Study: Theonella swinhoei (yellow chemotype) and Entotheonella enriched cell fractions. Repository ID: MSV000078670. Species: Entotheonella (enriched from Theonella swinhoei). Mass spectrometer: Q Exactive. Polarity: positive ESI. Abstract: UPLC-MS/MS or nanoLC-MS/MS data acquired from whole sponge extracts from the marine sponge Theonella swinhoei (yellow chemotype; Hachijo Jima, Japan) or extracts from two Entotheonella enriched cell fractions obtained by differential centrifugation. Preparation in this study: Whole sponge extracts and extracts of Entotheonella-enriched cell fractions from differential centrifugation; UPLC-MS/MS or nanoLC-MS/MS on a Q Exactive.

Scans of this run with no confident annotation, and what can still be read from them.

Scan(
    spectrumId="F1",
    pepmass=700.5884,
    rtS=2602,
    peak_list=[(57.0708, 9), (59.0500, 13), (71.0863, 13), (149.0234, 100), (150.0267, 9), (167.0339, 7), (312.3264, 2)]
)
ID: Low-mass fragments fit 71.0863 C5H11+, 59.0500 C3H7O+. No formula scored well. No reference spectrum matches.

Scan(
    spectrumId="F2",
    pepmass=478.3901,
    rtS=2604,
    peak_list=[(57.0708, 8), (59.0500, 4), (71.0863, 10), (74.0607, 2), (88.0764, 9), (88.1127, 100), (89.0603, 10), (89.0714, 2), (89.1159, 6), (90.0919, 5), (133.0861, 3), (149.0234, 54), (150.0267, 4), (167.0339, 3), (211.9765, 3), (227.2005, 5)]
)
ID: Low-mass fragments fit 89.0603 C4H9O2+, 88.1127 C5H14N+, 88.0764 C4H10NO+, 71.0863 C5H11+. No formula scored well. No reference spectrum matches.

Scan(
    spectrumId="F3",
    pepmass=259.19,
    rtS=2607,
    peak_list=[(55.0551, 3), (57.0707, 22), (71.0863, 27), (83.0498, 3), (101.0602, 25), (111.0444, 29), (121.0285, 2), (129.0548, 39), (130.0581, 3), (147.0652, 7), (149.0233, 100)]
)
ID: Low-mass fragments fit 129.0548 C6H9O3+, 101.0602 C5H9O2+, 71.0863 C5H11+. No formula scored well. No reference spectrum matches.

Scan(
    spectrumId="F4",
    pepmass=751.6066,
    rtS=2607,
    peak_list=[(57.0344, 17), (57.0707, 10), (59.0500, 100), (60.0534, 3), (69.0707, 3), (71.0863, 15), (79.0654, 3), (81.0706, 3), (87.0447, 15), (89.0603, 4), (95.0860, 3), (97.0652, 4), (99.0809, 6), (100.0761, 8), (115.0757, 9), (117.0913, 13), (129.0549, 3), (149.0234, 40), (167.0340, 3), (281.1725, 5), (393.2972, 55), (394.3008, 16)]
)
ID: Low-mass fragments fit 117.0913 C6H13O2+, 115.0757 C6H11O2+, 100.0761 C5H10NO+, 99.0809 C6H11O+, 87.0447 C4H7O2+, 71.0863 C5H11+, 59.0500 C3H7O+. No formula scored well. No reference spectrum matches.

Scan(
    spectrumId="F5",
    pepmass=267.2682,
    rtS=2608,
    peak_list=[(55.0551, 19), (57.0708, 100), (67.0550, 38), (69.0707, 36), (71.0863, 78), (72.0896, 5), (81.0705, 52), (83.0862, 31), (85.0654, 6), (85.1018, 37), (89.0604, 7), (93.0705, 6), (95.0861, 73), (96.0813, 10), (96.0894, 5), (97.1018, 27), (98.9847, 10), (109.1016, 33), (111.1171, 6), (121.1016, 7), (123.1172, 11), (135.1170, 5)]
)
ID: Low-mass fragments fit 123.1172 C9H15+, 111.1171 C8H15+, 109.1016 C8H13+, 97.1018 C7H13+, 95.0861 C7H11+, 85.1018 C6H13+, 85.0654 C5H9O+, 83.0862 C6H11+, 81.0705 C6H9+, 71.0863 C5H11+, 69.0707 C5H9+, 67.0550 C5H7+. No formula scored well. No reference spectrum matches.

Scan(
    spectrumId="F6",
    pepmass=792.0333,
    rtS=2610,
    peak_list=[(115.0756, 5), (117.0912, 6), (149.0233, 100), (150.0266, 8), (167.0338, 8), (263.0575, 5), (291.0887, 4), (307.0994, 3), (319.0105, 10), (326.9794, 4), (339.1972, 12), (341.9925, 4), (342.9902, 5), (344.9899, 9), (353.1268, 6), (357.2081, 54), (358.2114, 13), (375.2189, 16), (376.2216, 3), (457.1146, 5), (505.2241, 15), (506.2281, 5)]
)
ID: Low-mass fragments fit 117.0912 C6H13O2+, 115.0756 C6H11O2+. No formula scored well. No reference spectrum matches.

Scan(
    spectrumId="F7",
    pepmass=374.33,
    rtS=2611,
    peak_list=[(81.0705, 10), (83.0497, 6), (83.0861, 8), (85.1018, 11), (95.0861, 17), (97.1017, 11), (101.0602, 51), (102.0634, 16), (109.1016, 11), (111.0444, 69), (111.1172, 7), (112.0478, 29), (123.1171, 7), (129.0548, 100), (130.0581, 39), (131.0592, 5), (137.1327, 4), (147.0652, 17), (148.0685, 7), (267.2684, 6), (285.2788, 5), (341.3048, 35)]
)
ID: Low-mass fragments fit 129.0548 C6H9O3+, 123.1171 C9H15+, 111.1172 C8H15+, 111.0444 C6H7O2+, 109.1016 C8H13+, 101.0602 C5H9O2+, 97.1017 C7H13+, 95.0861 C7H11+, 85.1018 C6H13+, 83.0861 C6H11+, 83.0497 C5H7O+, 81.0705 C6H9+. No formula scored well. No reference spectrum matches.

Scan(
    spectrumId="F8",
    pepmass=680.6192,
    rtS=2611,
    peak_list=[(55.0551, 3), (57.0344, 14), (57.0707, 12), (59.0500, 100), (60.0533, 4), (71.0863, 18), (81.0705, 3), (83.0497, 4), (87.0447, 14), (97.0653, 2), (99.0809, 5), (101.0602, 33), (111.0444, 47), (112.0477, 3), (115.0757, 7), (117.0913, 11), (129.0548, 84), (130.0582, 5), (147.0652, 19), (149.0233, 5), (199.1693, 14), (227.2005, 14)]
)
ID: Low-mass fragments fit 129.0548 C6H9O3+, 117.0913 C6H13O2+, 115.0757 C6H11O2+, 111.0444 C6H7O2+, 101.0602 C5H9O2+, 99.0809 C6H11O+, 87.0447 C4H7O2+, 71.0863 C5H11+, 59.0500 C3H7O+, 57.0707 C4H9+. No formula scored well. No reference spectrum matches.

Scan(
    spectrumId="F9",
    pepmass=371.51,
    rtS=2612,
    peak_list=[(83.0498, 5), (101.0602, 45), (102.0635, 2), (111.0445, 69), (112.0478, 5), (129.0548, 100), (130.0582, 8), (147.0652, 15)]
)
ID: Low-mass fragments fit 129.0548 C6H9O3+, 111.0445 C6H7O2+, 101.0602 C5H9O2+. No formula scored well. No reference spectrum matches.

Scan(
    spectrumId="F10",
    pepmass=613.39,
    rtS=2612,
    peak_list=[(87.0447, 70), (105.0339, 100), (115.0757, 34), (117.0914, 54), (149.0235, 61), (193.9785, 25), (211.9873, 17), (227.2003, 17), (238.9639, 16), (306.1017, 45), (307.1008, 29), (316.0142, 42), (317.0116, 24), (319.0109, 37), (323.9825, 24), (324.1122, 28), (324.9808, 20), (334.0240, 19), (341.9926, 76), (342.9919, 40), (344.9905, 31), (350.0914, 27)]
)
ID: Low-mass fragments fit 117.0914 C6H13O2+, 115.0757 C6H11O2+, 87.0447 C4H7O2+. No formula scored well. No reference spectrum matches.

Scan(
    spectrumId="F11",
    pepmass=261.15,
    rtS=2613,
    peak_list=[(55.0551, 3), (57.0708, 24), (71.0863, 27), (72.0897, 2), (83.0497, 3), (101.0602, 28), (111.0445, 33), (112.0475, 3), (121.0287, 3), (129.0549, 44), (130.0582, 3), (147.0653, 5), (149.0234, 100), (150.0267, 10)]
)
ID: Low-mass fragments fit 129.0549 C6H9O3+, 111.0445 C6H7O2+, 101.0602 C5H9O2+, 71.0863 C5H11+. No formula scored well. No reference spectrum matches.

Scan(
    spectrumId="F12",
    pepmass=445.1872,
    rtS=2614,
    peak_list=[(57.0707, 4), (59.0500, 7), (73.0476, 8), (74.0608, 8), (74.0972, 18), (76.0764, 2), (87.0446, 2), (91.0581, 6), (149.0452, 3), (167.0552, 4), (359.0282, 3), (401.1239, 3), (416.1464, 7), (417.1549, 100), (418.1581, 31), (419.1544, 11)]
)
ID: Low-mass fragments fit 74.0972 C4H12N+, 74.0608 C3H8NO+, 59.0500 C3H7O+. No formula scored well. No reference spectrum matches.

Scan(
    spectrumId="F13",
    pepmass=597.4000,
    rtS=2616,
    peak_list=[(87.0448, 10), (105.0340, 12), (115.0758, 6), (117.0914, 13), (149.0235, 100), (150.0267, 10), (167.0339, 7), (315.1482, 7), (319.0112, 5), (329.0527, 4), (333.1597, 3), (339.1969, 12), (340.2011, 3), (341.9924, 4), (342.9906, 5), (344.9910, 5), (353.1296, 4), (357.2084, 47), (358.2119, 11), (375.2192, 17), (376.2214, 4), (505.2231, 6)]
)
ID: Low-mass fragments fit 117.0914 C6H13O2+, 115.0758 C6H11O2+, 87.0448 C4H7O2+. No formula scored well. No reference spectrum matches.

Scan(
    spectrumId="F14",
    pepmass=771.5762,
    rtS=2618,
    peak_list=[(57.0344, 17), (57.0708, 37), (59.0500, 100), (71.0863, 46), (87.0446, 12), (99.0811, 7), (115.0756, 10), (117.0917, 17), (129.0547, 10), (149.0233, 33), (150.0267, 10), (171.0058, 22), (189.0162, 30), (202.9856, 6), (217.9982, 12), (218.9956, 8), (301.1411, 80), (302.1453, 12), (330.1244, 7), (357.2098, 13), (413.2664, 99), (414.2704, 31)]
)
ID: Low-mass fragments fit 117.0917 C6H13O2+, 115.0756 C6H11O2+, 99.0811 C6H11O+, 87.0446 C4H7O2+, 71.0863 C5H11+. No formula scored well. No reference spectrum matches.

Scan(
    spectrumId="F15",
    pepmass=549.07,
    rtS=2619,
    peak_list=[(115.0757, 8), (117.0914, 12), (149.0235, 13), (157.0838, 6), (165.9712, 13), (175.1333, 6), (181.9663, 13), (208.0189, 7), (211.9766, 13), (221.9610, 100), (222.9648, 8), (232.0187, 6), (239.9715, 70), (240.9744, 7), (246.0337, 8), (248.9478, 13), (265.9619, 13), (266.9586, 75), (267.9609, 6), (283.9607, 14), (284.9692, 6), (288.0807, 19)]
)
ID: Low-mass fragments fit 117.0914 C6H13O2+, 115.0757 C6H11O2+. No formula scored well. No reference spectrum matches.
